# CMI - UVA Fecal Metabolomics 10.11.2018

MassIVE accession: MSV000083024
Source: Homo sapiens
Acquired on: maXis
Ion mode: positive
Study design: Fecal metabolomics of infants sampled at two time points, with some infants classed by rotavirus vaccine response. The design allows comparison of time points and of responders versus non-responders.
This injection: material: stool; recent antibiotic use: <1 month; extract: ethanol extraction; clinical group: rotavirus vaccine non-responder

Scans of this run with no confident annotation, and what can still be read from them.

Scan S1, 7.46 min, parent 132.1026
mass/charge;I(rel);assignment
86.0967;1000;C5H12N+ (CH2O2 lost)
87.0977;118;
88.0020;46;
89.0032;148;
92.9490;55;
97.0121;111;
97.9984;61;
99.0456;43;
105.9503;66;
106.0110;65;
115.9357;51;
116.9713;51;
120.0285;68;
132.1025;191;C6H14NO2+ precursor
Annotation: Likely formula C6H13NO2 ([M+H]+, ion C6H14NO2+). Class: Carboxylic acids and derivatives. A better scan would help confirm this. Estimated probability 0.93.
Chance of each structure for C6H13NO2 [M+H]+: Leucine, CC(C)CC(N)C(=O)O, p=47%; Isoleucine, CCC(C)C(N)C(=O)O, p=6%; not listed, p=47%

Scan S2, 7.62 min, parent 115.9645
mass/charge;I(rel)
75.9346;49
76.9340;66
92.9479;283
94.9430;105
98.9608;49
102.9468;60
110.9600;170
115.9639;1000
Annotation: Likely inorganic or metal-containing ion. Estimated probability 0.80.

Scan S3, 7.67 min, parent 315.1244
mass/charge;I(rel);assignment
101.9650;46;
102.9563;45;
105.0327;195;
131.0902;48;
133.9758;49;
143.9811;48;
148.9405;46;
149.0609;1000;C9H9O2+
150.0643;180;
196.9725;42;
215.0195;52;
254.1333;45;
258.9094;43;
269.8776;50;
Annotation: [M+H]+ of C18H18O5; best candidate, uncertain: Diethylene glycol dibenzoate, O=C(OCCOCCOC(=O)c1ccccc1)c1ccccc1. A better scan would help confirm this. Estimated probability 0.62.
Chance of each structure for C18H18O5 [M+H]+: Diethylene glycol dibenzoate, O=C(OCCOCCOC(=O)c1ccccc1)c1ccccc1, p=62%; not listed, p=38%

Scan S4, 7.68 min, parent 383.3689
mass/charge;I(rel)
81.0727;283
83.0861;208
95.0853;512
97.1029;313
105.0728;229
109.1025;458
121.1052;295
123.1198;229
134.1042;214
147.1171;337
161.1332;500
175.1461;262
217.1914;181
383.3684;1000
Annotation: Tentative composition C28H47+. Much of the strong signal is not assigned to this ion.

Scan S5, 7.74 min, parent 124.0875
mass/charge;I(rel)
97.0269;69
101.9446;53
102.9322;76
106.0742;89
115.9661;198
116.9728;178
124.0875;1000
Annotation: Tentative composition C6H10N3+. A better scan would help confirm this.

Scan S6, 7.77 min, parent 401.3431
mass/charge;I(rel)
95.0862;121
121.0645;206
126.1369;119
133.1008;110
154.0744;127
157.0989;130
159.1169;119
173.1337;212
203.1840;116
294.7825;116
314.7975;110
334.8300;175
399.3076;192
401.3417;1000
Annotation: Composition C27H45O2+; not identified further.

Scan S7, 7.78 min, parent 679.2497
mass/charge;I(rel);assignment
108.0900;161;
121.0657;264;C8H9O+
153.0967;148;
157.1200;164;
175.1332;224;C9H19O3+
196.1049;148;
204.1595;179;C10H22NO3+
291.2180;142;
336.2184;148;
337.0744;151;
337.1082;442;
365.1391;1000;
366.1434;406;
677.4619;161;
Annotation: Tentative composition C36H35N6O8+. A better scan would help confirm this. Estimated probability 0.57.

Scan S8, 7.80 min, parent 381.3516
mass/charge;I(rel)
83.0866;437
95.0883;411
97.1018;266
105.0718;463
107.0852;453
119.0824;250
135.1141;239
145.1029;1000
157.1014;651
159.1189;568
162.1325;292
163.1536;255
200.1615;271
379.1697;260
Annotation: Low-mass fragments fit 157.1014 C12H13+, 107.0852 C8H11+, 97.1018 C7H13+, 83.0866 C6H11+.

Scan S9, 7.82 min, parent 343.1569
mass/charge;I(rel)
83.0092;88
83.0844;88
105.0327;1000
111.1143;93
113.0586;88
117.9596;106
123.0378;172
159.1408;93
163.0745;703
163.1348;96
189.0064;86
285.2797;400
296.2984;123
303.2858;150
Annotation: Composition C20H23O5+; not identified further. A better scan would help confirm this.

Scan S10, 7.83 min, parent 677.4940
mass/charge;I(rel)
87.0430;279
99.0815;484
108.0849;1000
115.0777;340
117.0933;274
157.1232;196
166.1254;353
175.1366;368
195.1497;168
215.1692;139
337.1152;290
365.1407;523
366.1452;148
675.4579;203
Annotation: Low-mass fragments fit 99.0815 C6H11O+.

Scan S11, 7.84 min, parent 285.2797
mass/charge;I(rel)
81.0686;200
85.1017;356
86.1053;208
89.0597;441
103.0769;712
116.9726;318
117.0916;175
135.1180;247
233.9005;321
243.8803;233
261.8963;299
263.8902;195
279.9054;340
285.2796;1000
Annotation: Composition C18H37O2+; not identified further. Much of the strong signal is not assigned to this ion.

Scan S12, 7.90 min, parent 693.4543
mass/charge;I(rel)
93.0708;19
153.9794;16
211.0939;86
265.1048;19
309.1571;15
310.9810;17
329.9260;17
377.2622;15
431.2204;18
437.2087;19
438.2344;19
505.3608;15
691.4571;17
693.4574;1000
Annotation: Composition C37H66NaO10+; not identified further. A better scan would help confirm this.

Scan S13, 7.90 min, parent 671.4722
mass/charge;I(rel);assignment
97.1008;222;C7H13+
125.0971;569;C8H13O+
171.1064;124;
189.1132;140;C9H17O4+
227.1305;1000;
355.0669;129;
397.2225;553;C21H33O7+
415.2338;740;C21H35O8+
416.2395;176;
483.3720;384;C28H51O6+
484.3785;162;
653.4766;213;
654.4626;185;
669.4667;129;
Annotation: Composition C37H67O10+; not identified further. Class: Glycerolipids. A better scan would help confirm this. Estimated probability 0.97.

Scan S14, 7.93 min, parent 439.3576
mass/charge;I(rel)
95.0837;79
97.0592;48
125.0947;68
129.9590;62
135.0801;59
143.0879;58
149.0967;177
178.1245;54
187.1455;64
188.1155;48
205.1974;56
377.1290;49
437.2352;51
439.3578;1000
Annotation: Tentative composition C30H47O2+.

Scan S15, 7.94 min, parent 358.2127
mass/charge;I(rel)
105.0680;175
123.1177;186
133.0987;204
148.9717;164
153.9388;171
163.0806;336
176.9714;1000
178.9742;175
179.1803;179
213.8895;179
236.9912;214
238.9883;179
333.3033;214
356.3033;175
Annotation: Low-mass fragments fit 123.1177 C9H15+.

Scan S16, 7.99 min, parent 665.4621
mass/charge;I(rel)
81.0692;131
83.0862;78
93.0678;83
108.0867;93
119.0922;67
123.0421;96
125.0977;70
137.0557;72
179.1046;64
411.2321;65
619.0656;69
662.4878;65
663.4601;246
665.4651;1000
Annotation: Tentative composition C36H66NaO9+. This ion alone may not settle the call.

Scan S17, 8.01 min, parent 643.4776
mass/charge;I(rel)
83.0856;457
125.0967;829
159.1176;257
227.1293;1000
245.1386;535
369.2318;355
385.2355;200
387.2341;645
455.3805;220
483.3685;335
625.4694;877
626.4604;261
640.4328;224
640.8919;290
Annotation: Tentative composition C36H67O9+. A better scan would help confirm this.

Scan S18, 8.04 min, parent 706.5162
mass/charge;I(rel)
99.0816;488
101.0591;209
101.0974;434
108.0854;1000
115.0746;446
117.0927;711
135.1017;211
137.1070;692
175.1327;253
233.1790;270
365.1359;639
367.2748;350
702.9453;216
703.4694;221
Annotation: Low-mass fragments fit 135.1017 C6H15O3+, 101.0974 C6H13O+, 99.0816 C6H11O+.

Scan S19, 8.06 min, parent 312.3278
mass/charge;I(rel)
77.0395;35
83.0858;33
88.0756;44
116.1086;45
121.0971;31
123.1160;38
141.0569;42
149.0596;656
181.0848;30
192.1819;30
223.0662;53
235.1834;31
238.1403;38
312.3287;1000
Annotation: Tentative composition C20H42NO+. A better scan would help confirm this.

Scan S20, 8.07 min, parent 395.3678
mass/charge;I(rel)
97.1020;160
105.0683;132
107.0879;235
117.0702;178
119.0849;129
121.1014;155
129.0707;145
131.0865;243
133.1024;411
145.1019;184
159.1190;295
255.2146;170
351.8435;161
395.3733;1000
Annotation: Low-mass fragments fit 145.1019 C11H13+, 133.1024 C10H13+, 131.0865 C10H11+, 129.0707 C10H9+, 121.1014 C9H13+, 117.0702 C9H9+, 97.1020 C7H13+.

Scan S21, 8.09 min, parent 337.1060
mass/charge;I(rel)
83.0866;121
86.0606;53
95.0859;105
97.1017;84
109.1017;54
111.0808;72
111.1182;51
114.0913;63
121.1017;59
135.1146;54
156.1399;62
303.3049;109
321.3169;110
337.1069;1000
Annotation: Tentative composition C18H18NaO5+. A better scan would help confirm this.

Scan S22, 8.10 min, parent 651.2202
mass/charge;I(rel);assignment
81.0700;125;C6H9+
97.0962;66;
140.0514;68;
155.0734;66;
204.1045;66;
257.2292;71;
331.1835;76;
337.1071;1000;
338.1101;236;
339.1171;98;
476.6787;66;
476.7153;101;
648.4351;133;
649.4202;69;
Annotation: Tentative composition C36H36NaO10+. A better scan would help confirm this. Estimated probability 0.72.

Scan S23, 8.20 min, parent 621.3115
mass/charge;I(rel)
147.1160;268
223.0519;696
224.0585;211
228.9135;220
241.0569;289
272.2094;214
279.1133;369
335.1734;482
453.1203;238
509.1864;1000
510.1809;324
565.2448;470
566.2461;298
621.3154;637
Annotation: Composition C33H51O7P2+; not identified further. A better scan would help confirm this.

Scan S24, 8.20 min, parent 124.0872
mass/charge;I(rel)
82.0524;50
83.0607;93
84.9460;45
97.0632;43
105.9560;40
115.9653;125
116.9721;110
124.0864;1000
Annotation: Composition C6H10N3+; not identified further. A better scan would help confirm this.

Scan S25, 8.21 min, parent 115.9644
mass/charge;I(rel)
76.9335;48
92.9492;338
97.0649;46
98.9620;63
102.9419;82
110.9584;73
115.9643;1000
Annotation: Likely inorganic or metal-containing ion. Estimated probability 0.80.

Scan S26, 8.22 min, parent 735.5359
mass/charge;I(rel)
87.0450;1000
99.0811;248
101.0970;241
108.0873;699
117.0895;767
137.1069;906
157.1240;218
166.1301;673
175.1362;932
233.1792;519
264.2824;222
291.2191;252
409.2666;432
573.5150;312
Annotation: Low-mass fragments fit 157.1240 C9H17O2+, 101.0970 C6H13O+, 87.0450 C4H7O2+.

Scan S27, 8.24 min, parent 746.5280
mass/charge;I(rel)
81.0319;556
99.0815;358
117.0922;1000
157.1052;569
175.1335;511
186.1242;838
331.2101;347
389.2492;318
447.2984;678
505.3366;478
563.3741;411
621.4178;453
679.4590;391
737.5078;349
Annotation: Low-mass fragments fit 117.0922 C6H13O2+, 99.0815 C6H11O+.

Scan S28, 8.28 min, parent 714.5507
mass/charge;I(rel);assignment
91.0540;79;C7H7+
105.0721;79;
262.2532;1000;C18H32N+
263.2595;252;
272.2554;85;
280.2651;130;C18H34NO+
504.4706;175;C37H60+•
505.4904;83;
516.4740;423;
518.4816;134;C30H64NO5+
534.4916;311;C34H64NO3+
535.4938;224;
696.5410;345;C40H74NO8+ (H2O lost)
697.5607;131;
Annotation: Probably HexCer 34:2;O3, C40H75NO9, as [M+H]+. Estimated probability 0.75.

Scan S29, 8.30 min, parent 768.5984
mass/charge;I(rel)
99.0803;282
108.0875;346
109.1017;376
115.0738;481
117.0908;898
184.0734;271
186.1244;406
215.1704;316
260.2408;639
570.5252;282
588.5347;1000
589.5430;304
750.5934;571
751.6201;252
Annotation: Losses from the precursor: C6H12O6 to 588.5347. Low-mass fragments fit 109.1017 C8H13+.
